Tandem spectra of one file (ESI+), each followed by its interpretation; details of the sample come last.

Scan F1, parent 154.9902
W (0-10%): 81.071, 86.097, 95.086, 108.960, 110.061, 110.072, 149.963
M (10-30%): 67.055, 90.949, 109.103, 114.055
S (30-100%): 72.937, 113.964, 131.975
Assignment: Reads as inorganic or metal-containing ion. Estimated probability 0.80. Observed at 287 s.

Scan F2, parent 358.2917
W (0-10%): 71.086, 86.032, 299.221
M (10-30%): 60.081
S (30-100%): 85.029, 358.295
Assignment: By mass alone: 85.029 C4H5O2+, 60.081 C3H10N+. Observed at 289 s.

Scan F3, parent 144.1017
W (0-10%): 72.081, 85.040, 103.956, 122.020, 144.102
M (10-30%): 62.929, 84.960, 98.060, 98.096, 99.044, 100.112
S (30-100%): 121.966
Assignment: Composition C7H14NO2+; not identified further. Much of the strong signal is not assigned to this ion. Observed at 291 s.

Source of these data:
Species: Mus musculus
Mass spectrometer: Q-Exactive
Preparation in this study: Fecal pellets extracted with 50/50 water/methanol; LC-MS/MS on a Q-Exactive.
This injection: treatment: room air control; cage: 4; material: feces; extract: 50/50 water/methanol; latitude and longitude as deposited: 32.84 N, 117.26 W; dose: 8 weeks; medium: high-fat diet; time: collection 16; setting: On counter; genotype: LDLR knockout
Dataset: Mouse Fecal Metabolites
Repository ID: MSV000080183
